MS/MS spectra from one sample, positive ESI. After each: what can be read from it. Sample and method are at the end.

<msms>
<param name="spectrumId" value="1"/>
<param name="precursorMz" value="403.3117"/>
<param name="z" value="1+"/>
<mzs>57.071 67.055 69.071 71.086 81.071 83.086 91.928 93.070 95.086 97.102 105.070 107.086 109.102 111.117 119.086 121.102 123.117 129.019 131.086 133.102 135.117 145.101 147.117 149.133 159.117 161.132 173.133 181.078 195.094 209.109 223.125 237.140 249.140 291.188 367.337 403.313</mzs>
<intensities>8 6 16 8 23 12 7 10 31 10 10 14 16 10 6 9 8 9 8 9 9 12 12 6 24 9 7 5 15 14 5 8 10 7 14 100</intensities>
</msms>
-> Precursor loses HCl to 367.337. Fragments with one fitting formula: 133.102 C10H13+, 131.086 C10H11+, 123.117 C9H15+, 121.102 C9H13+, 119.086 C9H11+, 111.117 C8H15+, 109.102 C8H13+, 107.086 C8H11+, 105.070 C8H9+, 97.102 C7H13+, 95.086 C7H11+, 93.070 C7H9+, 83.086 C6H11+, 81.071 C6H9+, 71.086 C5H11+, 69.071 C5H9+, 67.055 C5H7+, 57.071 C4H9+. Formula candidates: C28H39N2+ 0.27. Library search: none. It comes off at 15.8 min.

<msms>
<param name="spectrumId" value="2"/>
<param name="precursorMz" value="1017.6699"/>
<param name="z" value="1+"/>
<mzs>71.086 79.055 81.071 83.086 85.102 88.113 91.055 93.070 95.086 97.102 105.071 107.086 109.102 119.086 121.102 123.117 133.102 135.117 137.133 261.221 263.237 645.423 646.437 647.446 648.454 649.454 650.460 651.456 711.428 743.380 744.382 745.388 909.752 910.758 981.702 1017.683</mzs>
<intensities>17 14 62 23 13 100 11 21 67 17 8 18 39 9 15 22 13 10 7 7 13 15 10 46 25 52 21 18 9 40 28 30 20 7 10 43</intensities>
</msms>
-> Fragments with one fitting formula: 123.117 C9H15+, 121.102 C9H13+, 119.086 C9H11+, 109.102 C8H13+, 107.086 C8H11+, 105.071 C8H9+, 97.102 C7H13+, 95.086 C7H11+, 93.070 C7H9+, 91.055 C7H7+, 88.113 C5H14N+, 85.102 C6H13+, 83.086 C6H11+, 81.071 C6H9+, 79.055 C6H7+, 71.086 C5H11+. No formula scored well. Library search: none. It comes off at 15.9 min.

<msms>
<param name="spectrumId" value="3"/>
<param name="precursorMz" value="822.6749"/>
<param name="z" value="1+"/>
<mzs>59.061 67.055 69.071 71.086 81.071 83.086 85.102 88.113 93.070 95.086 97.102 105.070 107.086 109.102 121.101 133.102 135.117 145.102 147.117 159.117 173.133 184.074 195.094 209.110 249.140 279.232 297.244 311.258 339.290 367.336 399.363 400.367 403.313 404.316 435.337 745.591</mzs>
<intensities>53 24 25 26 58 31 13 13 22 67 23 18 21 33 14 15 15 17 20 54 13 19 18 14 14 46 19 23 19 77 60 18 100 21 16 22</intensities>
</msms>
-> Ion formula probably C47H93NNaO8+. This ion alone may not settle the call. Confidence 0.57. It comes off at 15.9 min.
Peak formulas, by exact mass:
67.055 C5H7+
69.071 C5H9+
71.086 C5H11+
81.071 C6H9+
83.086 C6H11+
85.102 C6H13+
88.113 C5H14N+
93.070 C7H9+
95.086 C7H11+
97.102 C7H13+
105.070 C8H9+
107.086 C8H11+
109.102 C8H13+
121.101 C9H13+
133.102 C10H13+
135.117 C10H15+
145.102 C11H13+
147.117 C11H15+
159.117 C12H15+
173.133 C13H17+
297.244 C18H33O3+

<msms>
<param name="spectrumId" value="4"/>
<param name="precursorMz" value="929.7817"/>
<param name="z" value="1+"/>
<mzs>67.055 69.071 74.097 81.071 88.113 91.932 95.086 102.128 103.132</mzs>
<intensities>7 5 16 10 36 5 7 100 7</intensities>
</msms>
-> Fragments with one fitting formula: 102.128 C6H16N+, 95.086 C7H11+, 88.113 C5H14N+, 81.071 C6H9+, 74.097 C4H12N+, 67.055 C5H7+. No formula scored well. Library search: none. It comes off at 15.9 min.

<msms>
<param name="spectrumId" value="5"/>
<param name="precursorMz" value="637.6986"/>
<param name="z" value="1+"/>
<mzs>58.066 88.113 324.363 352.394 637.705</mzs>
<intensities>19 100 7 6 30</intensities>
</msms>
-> Fragments with one fitting formula: 88.113 C5H14N+, 58.066 C3H8N+. Formula candidates: C42H89N2O+ 0.37. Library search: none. It comes off at 15.8 min.

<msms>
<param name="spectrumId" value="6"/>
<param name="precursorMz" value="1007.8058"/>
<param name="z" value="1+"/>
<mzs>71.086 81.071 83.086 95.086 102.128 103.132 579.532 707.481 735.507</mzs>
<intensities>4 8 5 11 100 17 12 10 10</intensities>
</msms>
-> Fragments with one fitting formula: 102.128 C6H16N+, 95.086 C7H11+, 83.086 C6H11+, 81.071 C6H9+. No formula scored well. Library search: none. It comes off at 15.9 min.

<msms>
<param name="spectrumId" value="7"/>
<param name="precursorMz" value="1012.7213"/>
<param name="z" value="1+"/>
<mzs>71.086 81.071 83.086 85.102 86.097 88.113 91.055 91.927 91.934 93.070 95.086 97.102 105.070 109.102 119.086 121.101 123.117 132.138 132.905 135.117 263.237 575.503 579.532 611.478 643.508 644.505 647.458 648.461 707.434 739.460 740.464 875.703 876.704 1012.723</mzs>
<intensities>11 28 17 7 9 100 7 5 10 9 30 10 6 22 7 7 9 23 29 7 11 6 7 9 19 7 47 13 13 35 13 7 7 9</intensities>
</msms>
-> Fragments with one fitting formula: 135.117 C10H15+, 132.138 C7H18NO+, 123.117 C9H15+, 119.086 C9H11+, 109.102 C8H13+, 105.070 C8H9+, 97.102 C7H13+, 95.086 C7H11+, 93.070 C7H9+, 91.055 C7H7+, 88.113 C5H14N+, 86.097 C5H12N+, 85.102 C6H13+, 83.086 C6H11+, 81.071 C6H9+, 71.086 C5H11+. No formula scored well. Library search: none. It comes off at 15.9 min.

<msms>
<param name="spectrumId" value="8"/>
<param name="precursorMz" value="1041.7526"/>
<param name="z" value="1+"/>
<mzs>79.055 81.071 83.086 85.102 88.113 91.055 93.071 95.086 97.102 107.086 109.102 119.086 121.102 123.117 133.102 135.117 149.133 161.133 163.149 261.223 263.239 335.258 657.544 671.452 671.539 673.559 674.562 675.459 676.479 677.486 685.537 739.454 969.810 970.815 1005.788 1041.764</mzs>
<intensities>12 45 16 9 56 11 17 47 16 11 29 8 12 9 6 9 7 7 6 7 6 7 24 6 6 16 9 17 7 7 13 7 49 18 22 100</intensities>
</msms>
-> Fragments with one fitting formula: 163.149 C12H19+, 161.133 C12H17+, 149.133 C11H17+, 133.102 C10H13+, 123.117 C9H15+, 121.102 C9H13+, 119.086 C9H11+, 109.102 C8H13+, 107.086 C8H11+, 97.102 C7H13+, 95.086 C7H11+, 93.071 C7H9+, 91.055 C7H7+, 88.113 C5H14N+, 85.102 C6H13+, 83.086 C6H11+, 81.071 C6H9+, 79.055 C6H7+. Often a marker: 91.055 (benzyl or tropylium); isomers are possible. No formula scored well. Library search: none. It comes off at 15.8 min.

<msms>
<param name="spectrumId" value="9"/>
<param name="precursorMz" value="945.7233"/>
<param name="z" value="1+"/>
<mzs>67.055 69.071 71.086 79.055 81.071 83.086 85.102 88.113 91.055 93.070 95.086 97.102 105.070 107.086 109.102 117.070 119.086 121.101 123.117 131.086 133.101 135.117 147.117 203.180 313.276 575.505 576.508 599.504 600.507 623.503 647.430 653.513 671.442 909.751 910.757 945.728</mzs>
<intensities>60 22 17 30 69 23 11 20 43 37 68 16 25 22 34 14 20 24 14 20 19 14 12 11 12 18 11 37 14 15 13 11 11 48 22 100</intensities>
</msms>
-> Ion formula probably C59H102KO6+. It comes off at 15.8 min.
Peak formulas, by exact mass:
67.055 C5H7+
69.071 C5H9+
71.086 C5H11+
79.055 C6H7+
81.071 C6H9+
83.086 C6H11+
85.102 C6H13+
91.055 C7H7+
93.070 C7H9+
95.086 C7H11+
97.102 C7H13+
105.070 C8H9+
107.086 C8H11+
109.102 C8H13+
117.070 C9H9+
119.086 C9H11+
121.101 C9H13+
123.117 C9H15+
131.086 C10H11+
133.101 C10H13+
135.117 C10H15+
147.117 C11H15+
203.180 C15H23+
313.276 C19H37O3+
575.505 C37H67O4+
599.504 C39H67O4+
945.728 C59H102KO6+ (precursor)

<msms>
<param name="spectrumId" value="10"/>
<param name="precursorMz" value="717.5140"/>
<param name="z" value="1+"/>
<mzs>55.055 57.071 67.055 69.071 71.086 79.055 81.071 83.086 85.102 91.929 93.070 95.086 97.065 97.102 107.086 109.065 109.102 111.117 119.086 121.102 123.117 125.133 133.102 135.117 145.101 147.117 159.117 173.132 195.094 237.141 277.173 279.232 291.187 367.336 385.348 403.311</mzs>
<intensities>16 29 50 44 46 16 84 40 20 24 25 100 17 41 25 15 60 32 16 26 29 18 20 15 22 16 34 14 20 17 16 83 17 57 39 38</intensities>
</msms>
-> Fragments with one fitting formula: 135.117 C10H15+, 133.102 C10H13+, 125.133 C9H17+, 121.102 C9H13+, 119.086 C9H11+, 111.117 C8H15+, 109.102 C8H13+, 107.086 C8H11+, 97.102 C7H13+, 95.086 C7H11+, 93.070 C7H9+, 85.102 C6H13+, 83.086 C6H11+, 81.071 C6H9+, 79.055 C6H7+, 71.086 C5H11+, 69.071 C5H9+, 67.055 C5H7+, 57.071 C4H9+, 55.055 C4H7+. No formula scored well. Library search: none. It comes off at 15.9 min.

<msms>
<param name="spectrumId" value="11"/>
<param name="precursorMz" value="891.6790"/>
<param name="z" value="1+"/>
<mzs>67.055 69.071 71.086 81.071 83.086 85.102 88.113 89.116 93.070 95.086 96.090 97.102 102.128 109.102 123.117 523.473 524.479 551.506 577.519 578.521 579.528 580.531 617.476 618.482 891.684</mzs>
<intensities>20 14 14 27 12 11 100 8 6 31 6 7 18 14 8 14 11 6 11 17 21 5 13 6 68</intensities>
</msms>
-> The ion is C55H96KO6+. Likely class: Glycerolipids. This ion alone may not settle the call. Confidence 0.95. It comes off at 15.8 min.
Peak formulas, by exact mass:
67.055 C5H7+
69.071 C5H9+
71.086 C5H11+
81.071 C6H9+
83.086 C6H11+
85.102 C6H13+
93.070 C7H9+
95.086 C7H11+
97.102 C7H13+
109.102 C8H13+
123.117 C9H15+
523.473 C33H63O4+
551.506 C35H67O4+
577.519 C37H69O4+
579.528 C39H72K+
891.684 C55H96KO6+ (precursor)

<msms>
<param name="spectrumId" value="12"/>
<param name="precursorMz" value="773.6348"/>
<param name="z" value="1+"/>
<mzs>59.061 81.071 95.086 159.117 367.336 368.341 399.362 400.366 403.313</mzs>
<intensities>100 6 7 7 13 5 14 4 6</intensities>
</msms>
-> Fragments with one fitting formula: 95.086 C7H11+, 81.071 C6H9+, 59.061 C2H7N2+. No formula scored well. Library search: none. It comes off at 15.9 min.

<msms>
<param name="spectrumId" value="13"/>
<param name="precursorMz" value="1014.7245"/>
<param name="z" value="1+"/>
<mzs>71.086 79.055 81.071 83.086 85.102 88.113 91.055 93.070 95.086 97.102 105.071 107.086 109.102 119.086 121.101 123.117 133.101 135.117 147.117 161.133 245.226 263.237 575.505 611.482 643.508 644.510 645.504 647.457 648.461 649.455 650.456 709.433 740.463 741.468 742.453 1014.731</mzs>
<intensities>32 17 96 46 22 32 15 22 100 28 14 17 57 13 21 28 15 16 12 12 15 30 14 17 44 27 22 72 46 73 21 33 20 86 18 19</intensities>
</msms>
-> Fragments with one fitting formula: 161.133 C12H17+, 123.117 C9H15+, 119.086 C9H11+, 109.102 C8H13+, 107.086 C8H11+, 105.071 C8H9+, 97.102 C7H13+, 95.086 C7H11+, 93.070 C7H9+, 91.055 C7H7+, 88.113 C5H14N+, 85.102 C6H13+, 83.086 C6H11+, 81.071 C6H9+, 79.055 C6H7+, 71.086 C5H11+. Often a marker: 91.055 (benzyl or tropylium); isomers are possible. No formula scored well. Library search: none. It comes off at 15.8 min.

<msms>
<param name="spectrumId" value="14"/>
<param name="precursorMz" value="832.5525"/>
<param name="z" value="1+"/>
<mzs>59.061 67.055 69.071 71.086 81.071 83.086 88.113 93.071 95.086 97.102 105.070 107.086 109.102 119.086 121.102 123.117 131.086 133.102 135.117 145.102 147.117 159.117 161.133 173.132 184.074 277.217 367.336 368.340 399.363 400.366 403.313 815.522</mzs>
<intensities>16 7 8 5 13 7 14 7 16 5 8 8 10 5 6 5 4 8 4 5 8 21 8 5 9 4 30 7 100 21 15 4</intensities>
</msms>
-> Fragments with one fitting formula: 145.102 C11H13+, 133.102 C10H13+, 123.117 C9H15+, 121.102 C9H13+, 109.102 C8H13+, 107.086 C8H11+, 105.070 C8H9+, 95.086 C7H11+, 93.071 C7H9+, 88.113 C5H14N+, 83.086 C6H11+, 81.071 C6H9+, 71.086 C5H11+, 69.071 C5H9+, 67.055 C5H7+, 59.061 C2H7N2+. No formula scored well. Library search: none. It comes off at 15.8 min.

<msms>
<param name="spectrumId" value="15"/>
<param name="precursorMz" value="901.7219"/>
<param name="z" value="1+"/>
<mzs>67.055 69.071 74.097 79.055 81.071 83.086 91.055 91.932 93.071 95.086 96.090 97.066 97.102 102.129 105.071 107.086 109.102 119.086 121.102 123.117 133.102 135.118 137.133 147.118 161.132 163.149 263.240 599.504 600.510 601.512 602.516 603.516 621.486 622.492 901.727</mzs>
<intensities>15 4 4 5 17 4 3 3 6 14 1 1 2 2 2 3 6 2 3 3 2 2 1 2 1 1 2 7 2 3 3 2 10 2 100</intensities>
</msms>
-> Ion formula probably C57H98NaO6+. It comes off at 15.8 min.
Peak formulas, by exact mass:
67.055 C5H7+
69.071 C5H9+
79.055 C6H7+
81.071 C6H9+
83.086 C6H11+
91.055 C7H7+
93.071 C7H9+
95.086 C7H11+
97.066 C6H9O+
97.102 C7H13+
105.071 C8H9+
107.086 C8H11+
109.102 C8H13+
119.086 C9H11+
121.102 C9H13+
123.117 C9H15+
133.102 C10H13+
135.118 C10H15+
137.133 C10H17+
147.118 C11H15+
161.132 C12H17+
163.149 C12H19+
263.240 C18H31O+
901.727 C57H98NaO6+ (precursor)

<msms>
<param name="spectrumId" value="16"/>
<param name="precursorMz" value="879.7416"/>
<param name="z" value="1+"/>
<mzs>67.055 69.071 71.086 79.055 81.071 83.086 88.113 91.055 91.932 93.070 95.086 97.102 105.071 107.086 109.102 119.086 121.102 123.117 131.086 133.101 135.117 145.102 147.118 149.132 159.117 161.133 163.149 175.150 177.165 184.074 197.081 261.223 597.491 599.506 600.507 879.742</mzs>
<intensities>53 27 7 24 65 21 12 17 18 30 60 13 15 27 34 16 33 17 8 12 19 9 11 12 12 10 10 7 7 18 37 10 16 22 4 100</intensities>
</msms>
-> Ion formula probably C57H99O6+. Confidence 0.65. It comes off at 15.9 min.
Peak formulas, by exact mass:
67.055 C5H7+
69.071 C5H9+
71.086 C5H11+
79.055 C6H7+
81.071 C6H9+
83.086 C6H11+
91.055 C7H7+
93.070 C7H9+
95.086 C7H11+
97.102 C7H13+
105.071 C8H9+
107.086 C8H11+
109.102 C8H13+
119.086 C9H11+
121.102 C9H13+
123.117 C9H15+
131.086 C10H11+
133.101 C10H13+
135.117 C10H15+
145.102 C11H13+
147.118 C11H15+
149.132 C11H17+
159.117 C12H15+
161.133 C12H17+
163.149 C12H19+
175.150 C13H19+
177.165 C13H21+
197.081 C10H13O4+
261.223 C18H29O+
597.491 C39H65O4+
599.506 C39H67O4+
879.742 C57H99O6+ (precursor)

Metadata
Sample origin: Homo sapiens
Mass spectrometer: Q-Exactive
Preparation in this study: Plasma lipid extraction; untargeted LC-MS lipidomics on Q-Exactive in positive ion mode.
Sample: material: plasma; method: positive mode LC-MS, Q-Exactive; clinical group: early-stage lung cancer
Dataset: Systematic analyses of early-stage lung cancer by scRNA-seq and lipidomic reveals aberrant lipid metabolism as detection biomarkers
